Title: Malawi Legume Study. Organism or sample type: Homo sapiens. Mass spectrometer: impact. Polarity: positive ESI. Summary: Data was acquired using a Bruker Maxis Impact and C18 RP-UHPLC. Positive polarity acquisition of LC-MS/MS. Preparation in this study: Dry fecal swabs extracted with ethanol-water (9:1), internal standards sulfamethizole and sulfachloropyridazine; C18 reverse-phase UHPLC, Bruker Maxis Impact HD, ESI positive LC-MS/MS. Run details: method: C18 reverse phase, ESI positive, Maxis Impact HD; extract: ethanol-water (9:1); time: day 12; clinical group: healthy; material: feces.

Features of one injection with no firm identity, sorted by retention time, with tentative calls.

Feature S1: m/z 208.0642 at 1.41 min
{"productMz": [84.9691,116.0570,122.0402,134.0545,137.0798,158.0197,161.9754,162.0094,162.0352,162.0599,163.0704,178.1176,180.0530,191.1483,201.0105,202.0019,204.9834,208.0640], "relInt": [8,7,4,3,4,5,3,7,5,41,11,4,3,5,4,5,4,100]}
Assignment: Best ion formula, uncertain: C7H14NO4S+.

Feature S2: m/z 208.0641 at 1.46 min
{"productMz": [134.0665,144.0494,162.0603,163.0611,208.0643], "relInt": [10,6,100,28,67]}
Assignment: Best ion formula, uncertain: C7H14NO4S+. This scan alone may not settle the call.

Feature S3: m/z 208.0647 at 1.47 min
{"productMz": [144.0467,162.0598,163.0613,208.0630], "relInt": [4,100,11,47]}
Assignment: Best ion formula, uncertain: C7H14NO4S+. This scan alone may not settle the call.

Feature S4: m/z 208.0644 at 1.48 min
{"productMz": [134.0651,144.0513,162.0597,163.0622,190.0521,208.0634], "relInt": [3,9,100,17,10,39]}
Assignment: Best ion formula, uncertain: C7H14NO4S+. This scan alone may not settle the call.
Peak formulas, by exact mass: m/z 162.0597 C6H12NO2S+; m/z 190.0521 C7H12NO3S+; m/z 208.0634 precursor

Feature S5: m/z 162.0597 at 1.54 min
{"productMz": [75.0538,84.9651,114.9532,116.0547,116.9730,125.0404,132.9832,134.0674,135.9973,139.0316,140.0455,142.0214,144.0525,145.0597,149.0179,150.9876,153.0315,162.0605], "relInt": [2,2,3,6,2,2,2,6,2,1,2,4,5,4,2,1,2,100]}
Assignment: Precursor loses CH2O2 to 116.0547.

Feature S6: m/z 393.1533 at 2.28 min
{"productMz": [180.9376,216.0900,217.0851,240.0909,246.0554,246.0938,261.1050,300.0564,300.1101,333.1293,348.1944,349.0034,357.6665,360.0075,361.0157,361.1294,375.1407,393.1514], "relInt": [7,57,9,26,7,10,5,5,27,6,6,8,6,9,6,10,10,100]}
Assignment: Best ion formula, uncertain: C16H21N6O6+. This scan alone may not settle the call.
Peak formulas, by exact mass: m/z 300.1101 C14H14N5O3+; m/z 333.1293 C14H17N6O4+; m/z 375.1407 C16H19N6O5+; m/z 393.1514 precursor
Possible structures for C16H20N6O6 [M+H]+ (probability): COC(=O)NC(C(=O)OC)C(O)Cc1c(C)nc2n(C)c3nc[nH]c3c(=O)n12 (0.25); something else (0.75)

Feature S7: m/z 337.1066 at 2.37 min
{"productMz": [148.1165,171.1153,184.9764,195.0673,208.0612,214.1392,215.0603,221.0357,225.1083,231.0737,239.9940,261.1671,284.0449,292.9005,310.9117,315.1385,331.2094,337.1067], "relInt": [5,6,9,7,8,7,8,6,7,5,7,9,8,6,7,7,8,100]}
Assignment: Best ion formula, uncertain: C18H18NaO5+. Another ion of the same compound would help confirm this.

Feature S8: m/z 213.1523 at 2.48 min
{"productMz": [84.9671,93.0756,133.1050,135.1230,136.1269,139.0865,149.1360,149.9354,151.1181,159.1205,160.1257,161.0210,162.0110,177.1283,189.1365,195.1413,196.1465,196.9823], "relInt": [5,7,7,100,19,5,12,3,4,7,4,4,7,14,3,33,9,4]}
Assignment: Precursor loses H2O to 195.1413, CH2O2 + H2O to 149.1360.

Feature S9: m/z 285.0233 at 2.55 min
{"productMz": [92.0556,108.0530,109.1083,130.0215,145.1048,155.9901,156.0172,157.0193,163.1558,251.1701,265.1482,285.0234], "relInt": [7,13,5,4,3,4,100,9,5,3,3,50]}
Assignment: The ion is C10H10ClN4O2S+. This scan alone may not settle the call. Much of the strong signal is not assigned to this ion.

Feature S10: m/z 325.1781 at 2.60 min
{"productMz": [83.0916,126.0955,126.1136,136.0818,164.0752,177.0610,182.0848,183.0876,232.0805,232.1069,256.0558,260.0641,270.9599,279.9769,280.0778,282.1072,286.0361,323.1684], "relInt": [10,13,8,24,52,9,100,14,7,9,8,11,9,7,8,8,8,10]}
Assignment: Best ion formula, uncertain: C16H25N2O5+. This scan alone may not settle the call. Much of the strong signal is not assigned to this ion.

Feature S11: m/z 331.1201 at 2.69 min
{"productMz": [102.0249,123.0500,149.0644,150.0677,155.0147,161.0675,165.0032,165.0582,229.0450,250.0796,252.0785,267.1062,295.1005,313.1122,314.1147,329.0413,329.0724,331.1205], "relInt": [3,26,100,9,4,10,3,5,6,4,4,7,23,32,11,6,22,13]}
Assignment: Best ion formula, uncertain: C18H19O6+. Another ion of the same compound would help confirm this. Much of the strong signal is not assigned to this ion.

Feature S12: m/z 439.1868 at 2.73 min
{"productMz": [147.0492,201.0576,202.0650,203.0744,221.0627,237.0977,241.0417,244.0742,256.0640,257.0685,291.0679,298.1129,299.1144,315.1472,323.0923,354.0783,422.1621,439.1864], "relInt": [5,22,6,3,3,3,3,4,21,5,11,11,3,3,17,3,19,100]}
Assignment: The ion is C24H27N2O6+. This scan alone may not settle the call.
Peak formulas, by exact mass: m/z 202.0650 C15H8N+; m/z 244.0742 C17H10NO+; m/z 323.0923 C19H15O5+; m/z 422.1621 C24H24NO6+; m/z 439.1864 precursor

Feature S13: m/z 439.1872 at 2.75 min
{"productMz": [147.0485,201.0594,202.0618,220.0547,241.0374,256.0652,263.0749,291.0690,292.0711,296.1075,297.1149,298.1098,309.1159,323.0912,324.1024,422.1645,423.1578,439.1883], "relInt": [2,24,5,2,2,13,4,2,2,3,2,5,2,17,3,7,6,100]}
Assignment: Likely formula C24H26N2O6 ([M+H]+, ion C24H27N2O6+).

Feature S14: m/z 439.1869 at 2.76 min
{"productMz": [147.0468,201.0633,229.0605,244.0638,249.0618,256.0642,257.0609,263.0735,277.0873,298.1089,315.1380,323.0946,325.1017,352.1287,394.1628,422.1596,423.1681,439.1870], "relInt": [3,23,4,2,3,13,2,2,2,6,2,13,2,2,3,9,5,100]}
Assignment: The ion is C24H27N2O6+. This scan alone may not settle the call.
Peak formulas, by exact mass: m/z 229.0605 C12H9N2O3+; m/z 277.0873 C18H13O3+; m/z 298.1089 C17H16NO4+; m/z 315.1380 C22H19O2+; m/z 394.1628 C23H24NO5+; m/z 422.1596 C24H24NO6+; m/z 439.1870 precursor

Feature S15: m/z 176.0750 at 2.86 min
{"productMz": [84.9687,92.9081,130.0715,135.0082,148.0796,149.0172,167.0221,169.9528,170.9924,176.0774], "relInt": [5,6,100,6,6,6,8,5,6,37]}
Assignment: Best ion formula, uncertain: C7H14NO2S+. This scan alone may not settle the call.

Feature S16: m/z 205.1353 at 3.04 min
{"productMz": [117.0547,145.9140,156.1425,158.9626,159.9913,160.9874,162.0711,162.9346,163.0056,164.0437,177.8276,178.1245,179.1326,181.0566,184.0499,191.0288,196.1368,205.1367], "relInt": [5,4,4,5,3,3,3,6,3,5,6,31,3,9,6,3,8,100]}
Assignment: Precursor loses HCN to 178.1245.

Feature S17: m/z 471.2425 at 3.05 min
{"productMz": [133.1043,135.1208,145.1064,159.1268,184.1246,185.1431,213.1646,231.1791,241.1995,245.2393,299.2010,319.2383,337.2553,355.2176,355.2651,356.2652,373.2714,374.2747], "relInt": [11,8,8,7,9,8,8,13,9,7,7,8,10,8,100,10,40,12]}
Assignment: Likely formula C24H38O7S ([M+H]+, ion C24H39O7S+). Likely class: Steroids and steroid derivatives.
Peak formulas, by exact mass: m/z 133.1043 C7H17S+; m/z 213.1646 C16H21+; m/z 231.1791 C13H27OS+; m/z 241.1995 C15H29S+; m/z 299.2010 C20H27O2+; m/z 337.2553 C21H37OS+; m/z 355.2176 C16H35O6S+; m/z 355.2651 C21H39O2S+; m/z 373.2714 C24H37O3+

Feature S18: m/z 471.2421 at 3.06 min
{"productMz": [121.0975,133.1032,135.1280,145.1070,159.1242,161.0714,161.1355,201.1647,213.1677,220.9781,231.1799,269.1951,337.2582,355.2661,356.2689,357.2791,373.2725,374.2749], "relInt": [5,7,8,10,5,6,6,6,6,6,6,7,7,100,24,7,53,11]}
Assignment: Likely formula C24H38O7S ([M+H]+, ion C24H39O7S+).
Peak formulas, by exact mass: m/z 161.1355 C9H21S+; m/z 201.1647 C15H21+; m/z 213.1677 C13H25S+; m/z 269.1951 C16H29OS+; m/z 355.2661 C21H39O2S+; m/z 373.2725 C24H37O3+

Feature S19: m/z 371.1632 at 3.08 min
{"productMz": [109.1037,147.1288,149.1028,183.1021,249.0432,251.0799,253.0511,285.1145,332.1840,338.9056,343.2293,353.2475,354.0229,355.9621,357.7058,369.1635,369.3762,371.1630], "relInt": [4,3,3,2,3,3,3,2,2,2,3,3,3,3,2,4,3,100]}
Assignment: Best ion formula, uncertain: C18H22F2N4NaO+. Another ion of the same compound would help confirm this.

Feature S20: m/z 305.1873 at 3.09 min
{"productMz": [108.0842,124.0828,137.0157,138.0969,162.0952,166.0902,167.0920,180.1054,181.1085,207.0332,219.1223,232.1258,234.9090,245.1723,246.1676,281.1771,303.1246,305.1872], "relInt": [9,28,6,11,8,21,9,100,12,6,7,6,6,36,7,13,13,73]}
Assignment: Best ion formula, uncertain: C17H25N2O3+. This scan alone may not settle the call. Much of the strong signal is not assigned to this ion.

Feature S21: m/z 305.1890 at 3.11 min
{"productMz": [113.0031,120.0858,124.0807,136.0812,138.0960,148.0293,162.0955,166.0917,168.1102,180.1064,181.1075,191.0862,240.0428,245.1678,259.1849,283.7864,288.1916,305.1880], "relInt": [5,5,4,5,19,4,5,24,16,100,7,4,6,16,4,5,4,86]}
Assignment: Best ion formula, uncertain: C17H25N2O3+. This scan alone may not settle the call. Much of the strong signal is not assigned to this ion.

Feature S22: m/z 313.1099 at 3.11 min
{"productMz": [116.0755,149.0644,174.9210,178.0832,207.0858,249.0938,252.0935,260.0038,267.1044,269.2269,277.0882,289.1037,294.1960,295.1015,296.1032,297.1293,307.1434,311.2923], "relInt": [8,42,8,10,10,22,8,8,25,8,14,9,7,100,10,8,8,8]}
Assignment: The ion is C18H17O5+. This scan alone may not settle the call.

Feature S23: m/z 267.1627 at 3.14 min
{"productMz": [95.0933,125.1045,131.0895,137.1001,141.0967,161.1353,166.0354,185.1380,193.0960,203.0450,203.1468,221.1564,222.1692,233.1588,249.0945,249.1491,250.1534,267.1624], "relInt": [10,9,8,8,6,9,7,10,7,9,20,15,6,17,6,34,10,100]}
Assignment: Precursor loses CH2O2 to 221.1564, CH2O2 + H2O to 203.1468.

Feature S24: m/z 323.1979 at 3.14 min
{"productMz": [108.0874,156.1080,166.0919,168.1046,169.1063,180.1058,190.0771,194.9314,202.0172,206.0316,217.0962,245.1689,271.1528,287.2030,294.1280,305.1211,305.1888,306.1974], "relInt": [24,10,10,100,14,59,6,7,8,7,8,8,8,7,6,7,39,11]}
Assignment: Best ion formula, uncertain: C17H27N2O4+. This scan alone may not settle the call. Much of the strong signal is not assigned to this ion.

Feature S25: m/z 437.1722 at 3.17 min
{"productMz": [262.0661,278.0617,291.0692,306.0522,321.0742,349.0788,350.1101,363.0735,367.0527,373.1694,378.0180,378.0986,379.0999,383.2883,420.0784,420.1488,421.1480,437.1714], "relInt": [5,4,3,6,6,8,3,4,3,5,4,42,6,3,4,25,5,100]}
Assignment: Best ion formula, uncertain: C24H25N2O6+. This scan alone may not settle the call.
Peak formulas, by exact mass: m/z 321.0742 C19H13O5+; m/z 378.0986 C21H16NO6+; m/z 437.1714 precursor
